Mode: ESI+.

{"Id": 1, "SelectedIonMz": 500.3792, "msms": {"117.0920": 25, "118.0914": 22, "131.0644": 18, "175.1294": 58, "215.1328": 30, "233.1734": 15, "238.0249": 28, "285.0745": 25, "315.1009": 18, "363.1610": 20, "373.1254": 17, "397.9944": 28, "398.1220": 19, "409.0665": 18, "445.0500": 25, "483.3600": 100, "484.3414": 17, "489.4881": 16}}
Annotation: Ion formula probably C24H54NO9+. This scan alone may not settle the call. Much of the strong signal is not assigned to this ion. Elutes at 4.9 min.

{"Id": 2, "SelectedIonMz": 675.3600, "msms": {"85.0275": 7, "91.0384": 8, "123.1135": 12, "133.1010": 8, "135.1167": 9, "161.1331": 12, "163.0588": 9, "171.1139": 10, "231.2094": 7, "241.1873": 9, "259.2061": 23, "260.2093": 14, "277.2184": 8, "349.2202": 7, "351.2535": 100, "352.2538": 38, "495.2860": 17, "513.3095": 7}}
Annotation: Ion formula probably C33H55O14+. This scan alone may not settle the call. Elutes at 4.9 min.
Assigned peaks: 85.0275: C4H5O2+; 91.0384: C3H7O3+; 133.1010: C10H13+; 135.1167: C10H15+; 163.0588: C6H11O5+; 231.2094: C17H27+; 259.2061: C18H27O+; 349.2202: C17H33O7+; 351.2535: C21H35O4+

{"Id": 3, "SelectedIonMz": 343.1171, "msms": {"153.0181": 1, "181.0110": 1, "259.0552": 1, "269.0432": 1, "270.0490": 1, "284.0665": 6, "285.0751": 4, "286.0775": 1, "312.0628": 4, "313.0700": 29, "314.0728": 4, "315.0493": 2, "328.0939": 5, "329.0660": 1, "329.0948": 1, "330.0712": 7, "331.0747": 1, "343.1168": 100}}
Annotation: Likely 6-Demethoxytangeretin, COc1ccc(-c2cc(=O)c3c(OC)cc(OC)c(OC)c3o2)cc1 or a close isomer (C19H18O6, [M+H]+). Class: Flavonoids. Elutes at 4.9 min.
Possible structures for C19H18O6 [M+H]+ (probability): 6-Demethoxytangeretin, COc1ccc(-c2cc(=O)c3c(OC)cc(OC)c(OC)c3o2)cc1 0.24; Scutellarein tetramethyl ether, COc1ccc(-c2cc(=O)c3c(OC)c(OC)c(OC)cc3o2)cc1 0.11; COc1ccc(-c2coc3c(OC)c(OC)cc(OC)c3c2=O)cc1 0.04; not listed 0.61
Assigned peaks: 153.0181: C7H5O4+; 284.0665: C16H12O5+•; 285.0751: C16H13O5+; 313.0700: C17H13O6+; 328.0939: C18H16O6+•; 343.1168: C19H19O6+ precursor

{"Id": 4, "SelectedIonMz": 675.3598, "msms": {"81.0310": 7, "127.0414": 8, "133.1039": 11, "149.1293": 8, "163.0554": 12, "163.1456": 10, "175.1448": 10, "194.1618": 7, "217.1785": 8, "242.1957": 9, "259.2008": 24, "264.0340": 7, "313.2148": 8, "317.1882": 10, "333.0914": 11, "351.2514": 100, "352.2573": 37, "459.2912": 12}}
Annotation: Ion formula probably C33H55O14+. This scan alone may not settle the call. Elutes at 4.9 min.

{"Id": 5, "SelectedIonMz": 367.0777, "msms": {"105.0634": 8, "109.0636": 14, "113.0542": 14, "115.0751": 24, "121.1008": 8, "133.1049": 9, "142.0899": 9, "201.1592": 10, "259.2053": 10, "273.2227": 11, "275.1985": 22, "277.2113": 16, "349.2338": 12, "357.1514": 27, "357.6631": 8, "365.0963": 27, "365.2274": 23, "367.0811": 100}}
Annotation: Small ions: 121.1008 C9H13+, 115.0751 C6H11O2+. No formula scored well. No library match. Elutes at 4.9 min.

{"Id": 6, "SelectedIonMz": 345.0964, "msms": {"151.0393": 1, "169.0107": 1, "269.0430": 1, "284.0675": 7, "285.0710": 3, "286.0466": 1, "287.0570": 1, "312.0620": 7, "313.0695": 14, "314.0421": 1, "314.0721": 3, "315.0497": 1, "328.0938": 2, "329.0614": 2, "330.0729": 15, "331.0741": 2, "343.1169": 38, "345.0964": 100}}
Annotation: Composition C18H17O7+; not identified further. Class: Flavonoids. Elutes at 4.9 min.
Assigned peaks: 284.0675: C16H12O5+•; 312.0620: C17H12O6+•; 313.0695: C17H13O6+; 330.0729: C17H14O7+•; 345.0964: C18H17O7+ precursor

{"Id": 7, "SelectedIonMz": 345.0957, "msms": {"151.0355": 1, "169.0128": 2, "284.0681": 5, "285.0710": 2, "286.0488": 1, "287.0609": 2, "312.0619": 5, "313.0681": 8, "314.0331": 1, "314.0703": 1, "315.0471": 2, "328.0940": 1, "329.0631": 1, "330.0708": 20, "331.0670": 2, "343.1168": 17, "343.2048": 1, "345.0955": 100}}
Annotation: Tentatively Eupatorin, COc1ccc(-c2cc(=O)c3c(O)c(OC)c(OC)cc3o2)cc1O (C18H16O7, [M+H]+). Class: Flavonoids. Elutes at 4.9 min.
Possible structures for C18H16O7 [M+H]+ (probability): Eupatorin, COc1ccc(-c2cc(=O)c3c(O)c(OC)c(OC)cc3o2)cc1O 0.58; Cirsilineol, COc1cc(-c2cc(=O)c3c(O)c(OC)c(OC)cc3o2)ccc1O 0.09; not listed 0.33
Assigned peaks: 169.0128: C7H5O5+; 284.0681: C16H12O5+•; 312.0619: C17H12O6+•; 329.0631: C17H13O7+; 330.0708: C17H14O7+•; 345.0955: C18H17O7+ precursor

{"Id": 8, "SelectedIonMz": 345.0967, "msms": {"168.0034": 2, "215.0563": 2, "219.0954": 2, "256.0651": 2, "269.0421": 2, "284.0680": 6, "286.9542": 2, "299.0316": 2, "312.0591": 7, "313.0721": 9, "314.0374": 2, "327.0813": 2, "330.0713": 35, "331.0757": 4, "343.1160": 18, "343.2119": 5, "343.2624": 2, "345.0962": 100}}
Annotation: Likely formula C18H16O7 ([M+H]+, ion C18H17O7+). Elutes at 4.9 min.

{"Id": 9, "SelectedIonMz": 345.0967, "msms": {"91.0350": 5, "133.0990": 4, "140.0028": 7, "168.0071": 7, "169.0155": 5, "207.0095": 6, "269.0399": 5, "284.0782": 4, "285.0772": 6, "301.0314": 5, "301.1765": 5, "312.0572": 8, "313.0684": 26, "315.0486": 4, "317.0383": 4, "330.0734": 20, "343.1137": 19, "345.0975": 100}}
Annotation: Composition C18H17O7+; not identified further. Elutes at 5.0 min.

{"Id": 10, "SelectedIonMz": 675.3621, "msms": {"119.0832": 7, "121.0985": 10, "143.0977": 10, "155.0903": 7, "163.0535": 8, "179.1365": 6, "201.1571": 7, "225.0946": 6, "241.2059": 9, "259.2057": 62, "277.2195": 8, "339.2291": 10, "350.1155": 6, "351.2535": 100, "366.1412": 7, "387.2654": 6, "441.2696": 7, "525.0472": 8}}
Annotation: No formula scored well. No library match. Elutes at 5.0 min.

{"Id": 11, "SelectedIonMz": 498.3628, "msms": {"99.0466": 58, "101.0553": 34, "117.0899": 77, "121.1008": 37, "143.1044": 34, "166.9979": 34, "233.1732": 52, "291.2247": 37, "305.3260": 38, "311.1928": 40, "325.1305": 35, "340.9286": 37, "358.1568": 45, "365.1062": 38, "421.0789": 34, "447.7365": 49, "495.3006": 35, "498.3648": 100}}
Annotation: Small ions: 121.1008 C9H13+. No formula scored well. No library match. Elutes at 5.0 min.

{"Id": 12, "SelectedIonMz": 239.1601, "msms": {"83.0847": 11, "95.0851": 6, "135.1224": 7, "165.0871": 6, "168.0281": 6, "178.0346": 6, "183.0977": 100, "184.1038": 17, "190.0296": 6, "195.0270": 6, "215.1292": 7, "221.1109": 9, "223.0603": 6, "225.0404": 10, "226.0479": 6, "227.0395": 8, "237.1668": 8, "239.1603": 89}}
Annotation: Neutral losses: C4H8 to 183.0977. Small ions: 83.0847 C6H11+. No formula scored well. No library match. Elutes at 5.0 min.

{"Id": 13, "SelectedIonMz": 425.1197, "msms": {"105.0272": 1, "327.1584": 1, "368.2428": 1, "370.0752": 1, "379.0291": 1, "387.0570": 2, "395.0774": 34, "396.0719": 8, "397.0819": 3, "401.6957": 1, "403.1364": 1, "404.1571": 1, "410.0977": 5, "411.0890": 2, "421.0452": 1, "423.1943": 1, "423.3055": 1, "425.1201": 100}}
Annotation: Composition C21H22NaO8+; not identified further. This scan alone may not settle the call. Elutes at 5.2 min.

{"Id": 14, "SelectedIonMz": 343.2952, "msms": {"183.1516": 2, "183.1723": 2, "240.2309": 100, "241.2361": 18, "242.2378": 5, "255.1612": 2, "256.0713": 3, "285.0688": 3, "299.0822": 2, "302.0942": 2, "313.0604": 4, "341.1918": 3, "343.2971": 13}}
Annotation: Composition C19H39N2O3+; not identified further. This scan alone may not settle the call. Elutes at 5.2 min.
Assigned peaks: 240.2309: C15H30NO+; 343.2971: C19H39N2O3+ precursor

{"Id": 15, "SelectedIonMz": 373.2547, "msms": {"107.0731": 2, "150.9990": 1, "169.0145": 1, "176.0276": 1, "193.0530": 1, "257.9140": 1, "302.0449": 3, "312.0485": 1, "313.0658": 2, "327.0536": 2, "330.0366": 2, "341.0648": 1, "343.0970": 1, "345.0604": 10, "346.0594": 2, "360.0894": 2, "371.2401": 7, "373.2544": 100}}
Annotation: Ion formula probably C18H38NaO6+. Another ion of the same compound would help confirm this. Elutes at 5.3 min.

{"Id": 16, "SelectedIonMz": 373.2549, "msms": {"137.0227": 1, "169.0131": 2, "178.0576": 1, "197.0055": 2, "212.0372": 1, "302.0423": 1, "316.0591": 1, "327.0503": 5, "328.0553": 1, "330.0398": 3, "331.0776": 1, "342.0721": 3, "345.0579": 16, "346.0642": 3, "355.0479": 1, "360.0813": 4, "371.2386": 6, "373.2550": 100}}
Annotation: Ion formula probably C18H38NaO6+. Another ion of the same compound would help confirm this. Elutes at 5.3 min.

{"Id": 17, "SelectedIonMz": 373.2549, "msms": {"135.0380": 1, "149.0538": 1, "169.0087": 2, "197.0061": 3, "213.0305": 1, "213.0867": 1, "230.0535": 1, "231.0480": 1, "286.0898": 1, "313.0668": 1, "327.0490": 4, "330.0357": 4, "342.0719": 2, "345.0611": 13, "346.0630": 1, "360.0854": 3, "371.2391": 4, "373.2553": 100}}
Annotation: Ion formula probably C18H38NaO6+. Another ion of the same compound would help confirm this. Elutes at 5.3 min.

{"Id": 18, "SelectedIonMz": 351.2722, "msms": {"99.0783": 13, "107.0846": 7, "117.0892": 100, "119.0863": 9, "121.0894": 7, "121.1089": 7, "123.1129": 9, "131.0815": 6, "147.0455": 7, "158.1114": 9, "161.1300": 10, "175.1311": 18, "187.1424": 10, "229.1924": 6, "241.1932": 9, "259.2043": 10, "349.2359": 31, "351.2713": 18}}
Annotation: Ion formula probably C18H39O6+. This scan alone may not settle the call. Much of the strong signal is not assigned to this ion. Elutes at 5.3 min.

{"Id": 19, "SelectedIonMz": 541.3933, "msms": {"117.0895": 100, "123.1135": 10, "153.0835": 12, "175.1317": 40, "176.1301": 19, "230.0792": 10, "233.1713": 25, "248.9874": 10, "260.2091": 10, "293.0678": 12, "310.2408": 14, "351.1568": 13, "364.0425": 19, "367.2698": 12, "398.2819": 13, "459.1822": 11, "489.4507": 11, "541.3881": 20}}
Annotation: Composition C27H57O10+; not identified further. Much of the strong signal is not assigned to this ion. Elutes at 5.3 min.

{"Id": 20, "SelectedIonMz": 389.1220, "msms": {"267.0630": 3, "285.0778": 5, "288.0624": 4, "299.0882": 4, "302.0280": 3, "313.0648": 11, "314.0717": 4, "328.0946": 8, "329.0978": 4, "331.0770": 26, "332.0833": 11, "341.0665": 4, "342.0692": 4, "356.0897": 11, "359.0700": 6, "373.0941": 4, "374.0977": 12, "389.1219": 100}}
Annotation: Composition C20H21O8+; not identified further. This scan alone may not settle the call. Elutes at 5.3 min.

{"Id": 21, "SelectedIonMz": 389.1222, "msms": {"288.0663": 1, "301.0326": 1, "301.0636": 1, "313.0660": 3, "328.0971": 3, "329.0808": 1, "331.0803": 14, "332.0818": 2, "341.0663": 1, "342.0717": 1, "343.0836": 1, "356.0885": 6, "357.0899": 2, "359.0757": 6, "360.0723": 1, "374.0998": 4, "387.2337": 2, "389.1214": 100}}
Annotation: [M+H]+ of C20H20O8; a weak lead is Artemetin, COc1ccc(-c2oc3cc(OC)c(OC)c(O)c3c(=O)c2OC)cc1OC or something close to it. Class: Flavonoids. This scan alone may not settle the call. Elutes at 5.3 min.
Possible structures for C20H20O8 [M+H]+ (probability): Artemetin, COc1ccc(-c2oc3cc(OC)c(OC)c(O)c3c(=O)c2OC)cc1OC 0.24; 8-C-Methylquercetagetin 3,6,7,4'-tetramethyl ether, COc1ccc(-c2oc3c(C)c(OC)c(OC)c(O)c3c(=O)c2OC)cc1O 0.04; 5-Demethylnobiletin, COc1ccc(-c2cc(=O)c3c(O)c(OC)c(OC)c(OC)c3o2)cc1OC 0.04; not listed 0.68
Assigned peaks: 301.0326: C15H9O7+; 331.0803: C17H15O7+; 341.0663: C18H13O7+; 356.0885: C19H16O7+•; 359.0757: C18H15O8+; 374.0998: C19H18O8+•; 389.1214: C20H21O8+ precursor

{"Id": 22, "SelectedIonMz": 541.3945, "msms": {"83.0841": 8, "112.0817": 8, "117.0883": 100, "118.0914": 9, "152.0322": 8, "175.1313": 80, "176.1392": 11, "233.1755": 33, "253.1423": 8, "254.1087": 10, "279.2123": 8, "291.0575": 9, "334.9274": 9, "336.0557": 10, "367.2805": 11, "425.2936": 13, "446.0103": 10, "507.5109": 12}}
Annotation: Composition C27H57O10+; not identified further. Elutes at 5.3 min.

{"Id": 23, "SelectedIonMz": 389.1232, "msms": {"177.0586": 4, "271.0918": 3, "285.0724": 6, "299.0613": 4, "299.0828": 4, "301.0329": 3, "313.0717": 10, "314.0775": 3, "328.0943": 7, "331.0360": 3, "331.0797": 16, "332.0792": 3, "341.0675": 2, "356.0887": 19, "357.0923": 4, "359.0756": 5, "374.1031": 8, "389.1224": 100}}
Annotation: [M+H]+ of C20H20O8; a weak lead is Artemetin, COc1ccc(-c2oc3cc(OC)c(OC)c(O)c3c(=O)c2OC)cc1OC or something close to it. Elutes at 5.4 min.

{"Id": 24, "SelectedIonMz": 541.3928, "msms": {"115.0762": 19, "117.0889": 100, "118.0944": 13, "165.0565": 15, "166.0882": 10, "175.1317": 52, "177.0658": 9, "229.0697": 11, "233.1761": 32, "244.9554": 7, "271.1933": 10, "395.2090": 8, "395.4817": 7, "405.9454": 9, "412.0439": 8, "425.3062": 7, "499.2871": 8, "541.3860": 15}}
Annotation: Composition C27H57O10+; not identified further. Elutes at 5.4 min.

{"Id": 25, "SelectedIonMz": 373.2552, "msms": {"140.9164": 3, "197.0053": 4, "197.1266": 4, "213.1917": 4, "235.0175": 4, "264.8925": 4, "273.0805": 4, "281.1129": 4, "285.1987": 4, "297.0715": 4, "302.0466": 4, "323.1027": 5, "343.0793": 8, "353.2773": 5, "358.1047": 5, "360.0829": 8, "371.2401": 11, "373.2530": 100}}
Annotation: Ion formula probably C18H38NaO6+. Another ion of the same compound would help confirm this. Elutes at 5.4 min.

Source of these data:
Source: Citrus sinensis
Acquired on: maXis 4G
This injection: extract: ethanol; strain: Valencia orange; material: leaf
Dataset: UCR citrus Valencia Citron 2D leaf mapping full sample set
